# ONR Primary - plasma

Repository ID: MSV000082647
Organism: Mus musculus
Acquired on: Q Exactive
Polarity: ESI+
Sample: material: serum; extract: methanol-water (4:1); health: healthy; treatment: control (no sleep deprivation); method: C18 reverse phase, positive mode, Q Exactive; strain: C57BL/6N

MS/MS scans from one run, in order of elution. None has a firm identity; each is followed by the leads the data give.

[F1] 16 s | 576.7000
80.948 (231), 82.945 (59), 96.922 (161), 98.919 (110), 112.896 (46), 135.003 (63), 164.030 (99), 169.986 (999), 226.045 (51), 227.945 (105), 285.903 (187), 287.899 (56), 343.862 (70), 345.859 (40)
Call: Likely inorganic or metal-containing ion. Estimated probability 0.80.

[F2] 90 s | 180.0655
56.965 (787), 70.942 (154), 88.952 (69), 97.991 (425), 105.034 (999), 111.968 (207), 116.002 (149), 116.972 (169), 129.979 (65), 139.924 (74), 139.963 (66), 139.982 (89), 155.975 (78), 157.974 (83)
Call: Ion formula C9H10NO3+; adduct and structure open. Some main peaks are unassigned, so the spectrum may be mixed.

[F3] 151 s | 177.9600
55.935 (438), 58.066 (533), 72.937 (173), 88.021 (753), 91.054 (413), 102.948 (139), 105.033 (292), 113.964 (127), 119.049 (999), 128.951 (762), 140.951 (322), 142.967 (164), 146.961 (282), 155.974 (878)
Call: Likely inorganic or metal-containing ion. Estimated probability 0.80.

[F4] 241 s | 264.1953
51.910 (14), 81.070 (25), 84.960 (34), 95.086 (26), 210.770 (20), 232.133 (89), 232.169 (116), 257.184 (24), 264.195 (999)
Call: Best ion formula, uncertain: C16H26NO2+.

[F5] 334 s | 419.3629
83.085 (28), 95.085 (22), 105.070 (285, C8H9+), 117.070 (121, C9H9+), 119.085 (999, C9H11+), 120.089 (864), 121.092 (327), 122.096 (44), 131.085 (135, C10H11+), 140.037 (21), 145.101 (68, C11H13+), 384.326 (289, C26H42NO+ (loss of H2O + NH3)), 385.327 (32), 388.285 (98)
Call: Best ion formula, uncertain: C26H47N2O2+. Estimated probability 0.82.
Ranked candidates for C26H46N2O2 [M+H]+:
CC(CCC(=O)NCCN)C1CCC2C3CCC4CC(O)CCC4(C)C3CCC12C, p=0.15
CC(CCC(=O)NCCN)C1CCC2C3C(O)CC4CCCCC4(C)C3CCC12C (in silico), p=0.03
none of these, p=0.82

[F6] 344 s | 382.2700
67.055 (78, C5H7+), 69.070 (141, C5H9+), 81.070 (263, C6H9+), 83.085 (156, C6H11+), 84.081 (367, C5H10N+), 95.085 (292, C7H11+), 97.101 (120, C7H13+), 109.101 (82, C8H13+), 265.272 (134), 266.283 (999), 284.294 (915, C18H38NO+ (loss of H3PO4)), 336.894 (111), 344.793 (77), 382.267 (91, C18H41NO5P+ precursor)
Call: Probably SPBP 18:0;O2, C18H40NO5P, as [M+H]+. Estimated probability 0.87.

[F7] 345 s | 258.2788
57.070 (105, C4H9+), 62.060 (30, C2H8NO+), 70.065 (141, C4H8N+), 71.086 (44, C5H11+), 106.143 (22), 140.068 (114), 141.071 (26), 258.279 (999, C16H36NO+ precursor)
Call: C16H36NO+; most likely C16H35NO as [M+H]+. No structure assigned. Estimated probability 0.80.
Ranked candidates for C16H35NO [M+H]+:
2-[dodecyl(ethyl)amino]ethanol, CCCCCCCCCCCCN(CC)CCO, p=0.11
3-[decyl(propyl)amino]propan-1-ol, CCCCCCCCCCN(CCC)CCCO, p=0.05
none of these, p=0.84

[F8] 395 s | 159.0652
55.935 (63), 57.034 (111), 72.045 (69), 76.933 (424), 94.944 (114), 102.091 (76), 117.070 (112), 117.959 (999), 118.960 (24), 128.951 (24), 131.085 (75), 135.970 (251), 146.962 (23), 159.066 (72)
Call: Likely inorganic or metal-containing ion. A better scan would help confirm this. Estimated probability 0.78.

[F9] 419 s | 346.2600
57.070 (462, C4H9+), 67.055 (291, C5H7+), 71.049 (289, C4H7O+), 79.054 (106, C6H7+), 81.034 (661, C5H5O+), 81.070 (439, C6H9+), 85.065 (254, C5H9O+), 93.070 (253, C7H9+), 95.049 (999, C6H7O+), 95.086 (117, C7H11+), 99.044 (171, C5H7O2+), 109.065 (188, C7H9O+), 283.158 (280), 305.209 (114)
Call: C18H36NO5+; most likely C18H32O5 as [M+NH4]+. No structure assigned. Estimated probability 0.87.

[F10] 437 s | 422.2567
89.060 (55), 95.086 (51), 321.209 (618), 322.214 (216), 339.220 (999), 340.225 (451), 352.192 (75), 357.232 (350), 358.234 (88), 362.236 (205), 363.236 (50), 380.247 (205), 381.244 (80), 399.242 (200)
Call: Losses from the precursor: C2H2O to 380.247, C2H4O2 to 362.236. Candidate ion formulas, none certain: C20H40NO6S+ (score 0.67, explains 77%). Top candidate: [M+H]+ of C20H39NO6S. Assuming C20H40NO6S+: fragments: 380.247 C18H38NO5S+, 362.236 C18H36NO4S+, 339.220 C16H35O5S+, 321.209 C16H33O4S+, 95.086 C7H11+, 89.060 C4H9O2+.

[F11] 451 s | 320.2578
67.054 (28, C5H7+), 69.070 (30, C5H9+), 80.948 (31), 81.070 (80, C6H9+), 95.085 (41, C7H11+), 107.086 (30, C8H11+), 109.101 (40, C8H13+), 121.101 (31, C9H13+), 136.112 (139, C9H14N+), 260.201 (33, C17H26NO+ (loss of C3H8O)), 280.263 (163), 288.196 (193), 302.246 (35, C20H32NO+ (loss of H2O)), 320.258 (999, C20H34NO2+ precursor)
Call: Ion formula C20H34NO2+; adduct and structure open. Estimated probability 0.99.

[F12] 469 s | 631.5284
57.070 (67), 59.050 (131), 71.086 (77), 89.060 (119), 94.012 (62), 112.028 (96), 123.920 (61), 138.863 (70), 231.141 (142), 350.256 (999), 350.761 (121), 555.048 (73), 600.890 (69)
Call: Low-mass fragments fit 89.060 C4H9O2+, 71.086 C5H11+, 59.050 C3H7O+, 57.070 C4H9+.

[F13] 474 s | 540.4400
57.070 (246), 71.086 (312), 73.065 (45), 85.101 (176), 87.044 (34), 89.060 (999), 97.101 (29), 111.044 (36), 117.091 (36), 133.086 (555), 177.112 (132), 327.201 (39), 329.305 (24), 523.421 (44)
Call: Low-mass fragments fit 133.086 C6H13O3+, 89.060 C4H9O2+, 85.101 C6H13+, 71.086 C5H11+, 57.070 C4H9+.

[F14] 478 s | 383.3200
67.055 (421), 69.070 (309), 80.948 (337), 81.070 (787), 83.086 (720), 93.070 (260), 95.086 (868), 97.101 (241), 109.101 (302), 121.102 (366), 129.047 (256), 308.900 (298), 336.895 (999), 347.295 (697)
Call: Low-mass fragments fit 121.102 C9H13+, 109.101 C8H13+, 97.101 C7H13+, 95.086 C7H11+, 93.070 C7H9+, 83.086 C6H11+, 81.070 C6H9+, 69.070 C5H9+, 67.055 C5H7+.

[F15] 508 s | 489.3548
55.055 (62, C4H7+), 57.070 (50, C4H9+), 81.070 (87, C6H9+), 83.085 (75, C6H11+), 85.101 (73, C6H13+), 95.085 (144, C7H11+), 181.941 (104), 354.017 (75), 427.215 (90), 489.353 (999, C28H50NaO5+ precursor)
Call: Best ion formula, uncertain: C28H50NaO5+. Another ion of the same compound would help confirm this. Estimated probability 0.67.

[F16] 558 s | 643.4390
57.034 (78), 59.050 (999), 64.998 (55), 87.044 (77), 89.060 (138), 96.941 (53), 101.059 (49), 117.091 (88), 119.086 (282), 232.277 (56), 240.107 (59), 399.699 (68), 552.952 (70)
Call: Low-mass fragments fit 119.086 C9H11+, 117.091 C6H13O2+, 89.060 C4H9O2+, 87.044 C4H7O2+, 59.050 C3H7O+, 57.034 C3H5O+.

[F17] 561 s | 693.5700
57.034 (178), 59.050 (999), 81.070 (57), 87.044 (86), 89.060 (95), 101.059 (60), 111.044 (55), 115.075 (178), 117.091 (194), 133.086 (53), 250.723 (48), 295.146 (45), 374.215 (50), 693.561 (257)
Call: Low-mass fragments fit 133.086 C6H13O3+, 117.091 C6H13O2+, 111.044 C6H7O2+, 89.060 C4H9O2+, 87.044 C4H7O2+, 81.070 C6H9+, 59.050 C3H7O+, 57.034 C3H5O+. Candidate ion formulas, none certain: C39H83O5P2+ (score 0.12, explains 82%).

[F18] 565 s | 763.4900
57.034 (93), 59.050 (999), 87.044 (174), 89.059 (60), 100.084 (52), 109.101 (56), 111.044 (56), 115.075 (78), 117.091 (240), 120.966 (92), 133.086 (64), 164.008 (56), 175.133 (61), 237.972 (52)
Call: Low-mass fragments fit 117.091 C6H13O2+, 109.101 C8H13+, 89.059 C4H9O2+, 87.044 C4H7O2+, 59.050 C3H7O+, 57.034 C3H5O+.

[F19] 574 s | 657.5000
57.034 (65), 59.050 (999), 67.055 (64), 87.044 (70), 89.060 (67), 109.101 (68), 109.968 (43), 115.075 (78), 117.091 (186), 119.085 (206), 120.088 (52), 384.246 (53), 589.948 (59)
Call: Low-mass fragments fit 119.085 C9H11+, 109.101 C8H13+, 89.060 C4H9O2+, 87.044 C4H7O2+, 67.055 C5H7+, 59.050 C3H7O+, 57.034 C3H5O+. Candidate ion formulas, none certain: C43H65N2O3+ (score 0.08, explains 84%).

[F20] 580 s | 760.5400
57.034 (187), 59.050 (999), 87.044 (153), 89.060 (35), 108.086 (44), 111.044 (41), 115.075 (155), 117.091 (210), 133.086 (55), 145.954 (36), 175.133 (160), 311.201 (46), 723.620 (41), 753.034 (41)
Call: Low-mass fragments fit 87.044 C4H7O2+, 59.050 C3H7O+, 57.034 C3H5O+.

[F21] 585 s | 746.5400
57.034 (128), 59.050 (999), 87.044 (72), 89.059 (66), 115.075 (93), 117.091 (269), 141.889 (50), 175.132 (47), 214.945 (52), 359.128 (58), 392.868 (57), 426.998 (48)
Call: Candidate ion formulas, none certain: C40H76NO11+ (score 0.72, explains 78%). Top candidate: [M+H]+ of C40H75NO11. Assuming C40H76NO11+: assigned ions: 175.132 C9H19O3+, 117.091 C6H13O2+, 115.075 C6H11O2+, 87.044 C4H7O2+, 59.050 C3H7O+, 57.034 C3H5O+.

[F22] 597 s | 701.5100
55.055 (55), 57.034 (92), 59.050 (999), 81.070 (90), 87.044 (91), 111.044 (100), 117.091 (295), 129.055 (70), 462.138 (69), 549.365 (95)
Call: Low-mass fragments fit 129.055 C6H9O3+, 87.044 C4H7O2+, 81.070 C6H9+, 59.050 C3H7O+, 57.034 C3H5O+, 55.055 C4H7+. Candidate ion formulas, none certain: C41H69N2O7+ (score 0.47, explains 93%).

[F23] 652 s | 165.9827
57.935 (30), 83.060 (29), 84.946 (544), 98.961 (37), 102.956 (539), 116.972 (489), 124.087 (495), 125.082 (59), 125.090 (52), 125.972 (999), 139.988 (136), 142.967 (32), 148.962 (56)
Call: Likely inorganic or metal-containing ion. Estimated probability 0.80.

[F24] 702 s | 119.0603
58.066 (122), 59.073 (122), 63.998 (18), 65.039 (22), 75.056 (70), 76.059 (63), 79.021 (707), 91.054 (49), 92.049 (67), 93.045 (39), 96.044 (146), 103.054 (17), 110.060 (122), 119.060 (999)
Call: Best ion formula, uncertain: C7H7N2+. Another ion of the same compound would help confirm this.

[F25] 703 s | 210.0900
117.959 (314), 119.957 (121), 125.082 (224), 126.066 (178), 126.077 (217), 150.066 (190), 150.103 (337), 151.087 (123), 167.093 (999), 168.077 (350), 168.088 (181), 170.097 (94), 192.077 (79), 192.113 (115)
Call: Low-mass fragments fit 170.097 C12H12N+.

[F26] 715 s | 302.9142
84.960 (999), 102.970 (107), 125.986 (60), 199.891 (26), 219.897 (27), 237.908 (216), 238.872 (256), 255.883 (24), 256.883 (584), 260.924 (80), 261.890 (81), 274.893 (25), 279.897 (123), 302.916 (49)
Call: Likely inorganic or metal-containing ion. Estimated probability 0.80.

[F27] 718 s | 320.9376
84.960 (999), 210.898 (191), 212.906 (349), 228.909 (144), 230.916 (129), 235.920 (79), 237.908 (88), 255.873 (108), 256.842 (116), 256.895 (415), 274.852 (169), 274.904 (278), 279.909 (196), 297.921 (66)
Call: Likely inorganic or metal-containing ion. Estimated probability 0.80.

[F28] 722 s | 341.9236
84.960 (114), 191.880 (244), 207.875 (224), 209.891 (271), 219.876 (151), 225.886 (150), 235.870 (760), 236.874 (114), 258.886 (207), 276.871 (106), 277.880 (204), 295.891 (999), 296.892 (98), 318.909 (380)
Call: Likely inorganic or metal-containing ion. Estimated probability 0.80.
